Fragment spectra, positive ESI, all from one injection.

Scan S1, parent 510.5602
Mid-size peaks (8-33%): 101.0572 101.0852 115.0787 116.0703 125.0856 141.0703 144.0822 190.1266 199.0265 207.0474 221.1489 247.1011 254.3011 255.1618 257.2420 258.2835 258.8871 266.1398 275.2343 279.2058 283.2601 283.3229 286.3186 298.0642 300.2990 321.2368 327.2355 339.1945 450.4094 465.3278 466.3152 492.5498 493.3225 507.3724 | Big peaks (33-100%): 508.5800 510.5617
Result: Losses from the precursor: H2O to 492.5498. Tentative composition C34H72NO+. A better scan would help confirm this. Much of the strong signal is not assigned to this ion. Retention 9.1 min.

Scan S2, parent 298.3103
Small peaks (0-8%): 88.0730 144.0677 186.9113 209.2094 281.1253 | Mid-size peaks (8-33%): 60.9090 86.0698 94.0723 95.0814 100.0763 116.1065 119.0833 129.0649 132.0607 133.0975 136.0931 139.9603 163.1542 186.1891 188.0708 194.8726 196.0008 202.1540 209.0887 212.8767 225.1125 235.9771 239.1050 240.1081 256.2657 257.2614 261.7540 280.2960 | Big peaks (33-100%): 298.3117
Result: Fragments: 116.1065 C6H14NO+, 100.0763 C5H10NO+. Composition C19H40NO+; not identified further. Much of the strong signal is not assigned to this ion. Retention 9.5 min.

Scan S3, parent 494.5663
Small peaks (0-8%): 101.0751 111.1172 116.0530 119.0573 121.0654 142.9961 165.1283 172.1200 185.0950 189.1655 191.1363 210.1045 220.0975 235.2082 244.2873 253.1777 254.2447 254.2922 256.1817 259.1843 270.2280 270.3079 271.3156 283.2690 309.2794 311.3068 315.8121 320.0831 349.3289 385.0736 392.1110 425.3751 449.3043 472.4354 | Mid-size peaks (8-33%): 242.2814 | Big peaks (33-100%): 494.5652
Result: Tentative composition C34H72N+. Retention 9.5 min.

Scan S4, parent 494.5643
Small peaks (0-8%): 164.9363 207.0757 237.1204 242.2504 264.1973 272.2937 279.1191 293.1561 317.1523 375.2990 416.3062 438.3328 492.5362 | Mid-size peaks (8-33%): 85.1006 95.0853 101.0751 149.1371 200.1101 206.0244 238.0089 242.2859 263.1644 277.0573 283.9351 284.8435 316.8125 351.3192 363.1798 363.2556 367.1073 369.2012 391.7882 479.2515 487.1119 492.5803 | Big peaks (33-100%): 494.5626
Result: Tentative composition C34H72N+. A better scan would help confirm this. Retention 8.8 min.

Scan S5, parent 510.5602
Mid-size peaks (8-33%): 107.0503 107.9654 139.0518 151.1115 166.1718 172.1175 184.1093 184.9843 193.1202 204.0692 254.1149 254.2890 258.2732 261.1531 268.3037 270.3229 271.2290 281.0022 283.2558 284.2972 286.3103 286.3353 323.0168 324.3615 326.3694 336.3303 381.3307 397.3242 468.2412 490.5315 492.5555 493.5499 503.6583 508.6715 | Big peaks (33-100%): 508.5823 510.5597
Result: Tentative composition C34H72NO+. A better scan would help confirm this. Much of the strong signal is not assigned to this ion. Retention 9.8 min.

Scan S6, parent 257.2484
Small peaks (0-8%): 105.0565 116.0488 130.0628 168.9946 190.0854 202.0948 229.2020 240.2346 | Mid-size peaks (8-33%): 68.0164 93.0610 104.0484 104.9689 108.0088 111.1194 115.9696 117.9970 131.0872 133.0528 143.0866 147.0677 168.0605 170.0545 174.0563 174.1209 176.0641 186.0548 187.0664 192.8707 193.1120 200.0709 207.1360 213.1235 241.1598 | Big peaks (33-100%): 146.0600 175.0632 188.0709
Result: Unknown. Retention 8.7 min.

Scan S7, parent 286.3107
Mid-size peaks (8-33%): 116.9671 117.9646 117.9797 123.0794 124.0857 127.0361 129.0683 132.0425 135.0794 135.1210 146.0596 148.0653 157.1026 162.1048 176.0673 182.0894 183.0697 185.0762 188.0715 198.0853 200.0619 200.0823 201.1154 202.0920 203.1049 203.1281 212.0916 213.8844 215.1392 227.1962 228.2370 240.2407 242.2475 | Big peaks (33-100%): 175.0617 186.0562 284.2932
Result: Tentative composition C18H40NO+. Much of the strong signal is not assigned to this ion. Retention 9.2 min.

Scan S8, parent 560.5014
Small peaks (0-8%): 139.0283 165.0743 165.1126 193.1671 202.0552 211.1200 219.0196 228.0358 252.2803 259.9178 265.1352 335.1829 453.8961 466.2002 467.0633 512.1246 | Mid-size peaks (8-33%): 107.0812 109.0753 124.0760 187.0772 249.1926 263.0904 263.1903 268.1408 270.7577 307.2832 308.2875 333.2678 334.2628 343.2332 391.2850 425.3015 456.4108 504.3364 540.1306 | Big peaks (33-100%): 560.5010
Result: Composition C34H67NNaO3+; not identified further. Another ion of the same compound would help confirm this. Retention 9.0 min.

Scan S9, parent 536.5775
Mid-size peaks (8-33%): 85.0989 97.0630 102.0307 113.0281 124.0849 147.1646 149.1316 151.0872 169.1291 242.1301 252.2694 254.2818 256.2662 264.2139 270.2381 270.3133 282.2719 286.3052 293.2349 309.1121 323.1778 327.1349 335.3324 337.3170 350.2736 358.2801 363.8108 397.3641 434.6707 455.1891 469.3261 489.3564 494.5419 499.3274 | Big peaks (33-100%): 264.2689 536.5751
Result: Main product ions: 264.2689 C18H34N+, 252.2694 C17H34N+. Tentative composition C36H74NO+. Much of the strong signal is not assigned to this ion. Retention 9.6 min.

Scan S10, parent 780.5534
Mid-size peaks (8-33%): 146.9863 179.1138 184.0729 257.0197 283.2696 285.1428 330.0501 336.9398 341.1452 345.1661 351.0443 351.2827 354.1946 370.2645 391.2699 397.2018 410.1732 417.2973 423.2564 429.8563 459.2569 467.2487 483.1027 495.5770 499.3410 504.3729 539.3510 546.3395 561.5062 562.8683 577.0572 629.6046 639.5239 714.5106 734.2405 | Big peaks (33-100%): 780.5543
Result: Fragments: 714.5106 C39H73NO8P+, 397.2018 C24H29O5+, 257.0197 C10H10O6P+, 184.0729 C5H15NO4P+. Tentative composition C44H79NO8P+. Likely class: Glycerophospholipids. Retention 8.8 min.

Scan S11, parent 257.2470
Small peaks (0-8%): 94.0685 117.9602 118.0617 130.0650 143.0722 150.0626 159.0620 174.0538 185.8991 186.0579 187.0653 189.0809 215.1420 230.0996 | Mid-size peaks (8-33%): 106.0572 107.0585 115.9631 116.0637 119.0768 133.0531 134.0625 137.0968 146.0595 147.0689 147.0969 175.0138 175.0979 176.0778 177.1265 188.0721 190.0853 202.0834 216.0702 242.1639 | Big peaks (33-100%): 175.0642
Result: Tentative composition C16H33O2+. Much of the strong signal is not assigned to this ion. Retention 9.0 min.

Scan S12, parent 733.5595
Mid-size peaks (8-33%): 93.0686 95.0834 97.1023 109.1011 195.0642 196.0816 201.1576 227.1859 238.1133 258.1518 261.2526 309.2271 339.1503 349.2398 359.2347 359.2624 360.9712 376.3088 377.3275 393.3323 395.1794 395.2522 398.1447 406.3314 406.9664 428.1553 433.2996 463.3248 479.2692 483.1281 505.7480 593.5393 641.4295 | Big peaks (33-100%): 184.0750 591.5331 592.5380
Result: Tentative composition C40H79NO8P+. Likely class: Glycerophospholipids. What was isolated is the M+1 isotope of that ion. Retention 9.2 min.

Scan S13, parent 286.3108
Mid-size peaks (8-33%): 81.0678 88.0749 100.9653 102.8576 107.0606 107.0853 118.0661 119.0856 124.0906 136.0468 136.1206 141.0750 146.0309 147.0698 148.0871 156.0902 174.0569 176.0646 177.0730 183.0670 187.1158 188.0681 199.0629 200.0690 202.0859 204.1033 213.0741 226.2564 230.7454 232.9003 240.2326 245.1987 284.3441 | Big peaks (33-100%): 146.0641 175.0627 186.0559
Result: By mass alone: 88.0749 C4H10NO+. Retention 9.7 min.

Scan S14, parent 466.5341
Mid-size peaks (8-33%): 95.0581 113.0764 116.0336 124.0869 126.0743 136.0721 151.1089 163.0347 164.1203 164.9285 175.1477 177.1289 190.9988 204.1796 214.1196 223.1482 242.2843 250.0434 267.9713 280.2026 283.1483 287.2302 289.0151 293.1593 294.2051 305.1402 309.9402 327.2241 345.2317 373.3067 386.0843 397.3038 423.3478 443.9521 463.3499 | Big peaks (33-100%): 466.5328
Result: Tentative composition C32H68N+. Much of the strong signal is not assigned to this ion. Retention 8.9 min.

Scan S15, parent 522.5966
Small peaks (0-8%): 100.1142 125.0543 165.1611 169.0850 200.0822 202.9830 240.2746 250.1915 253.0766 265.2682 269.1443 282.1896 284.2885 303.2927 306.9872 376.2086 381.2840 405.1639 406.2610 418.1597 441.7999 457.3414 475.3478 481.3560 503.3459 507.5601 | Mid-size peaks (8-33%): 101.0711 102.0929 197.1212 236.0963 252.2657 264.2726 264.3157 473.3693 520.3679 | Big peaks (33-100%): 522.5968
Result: Tentative composition C36H76N+. Retention 9.4 min.

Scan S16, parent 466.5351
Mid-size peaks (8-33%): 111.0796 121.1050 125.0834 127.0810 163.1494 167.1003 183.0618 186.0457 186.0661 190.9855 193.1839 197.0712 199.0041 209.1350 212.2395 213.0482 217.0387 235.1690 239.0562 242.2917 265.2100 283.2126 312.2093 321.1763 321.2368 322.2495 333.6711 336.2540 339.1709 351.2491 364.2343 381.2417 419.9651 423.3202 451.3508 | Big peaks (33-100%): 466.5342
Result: Tentative composition C32H68N+. Much of the strong signal is not assigned to this ion. Retention 8.5 min.

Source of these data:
Sample origin: Pseudomonas aeruginosa
Acquired on: maXis
Treatment: no bicarbonate (control)
Strain: PAO1
Project: Bicarbonate and Pseudomonas 3D
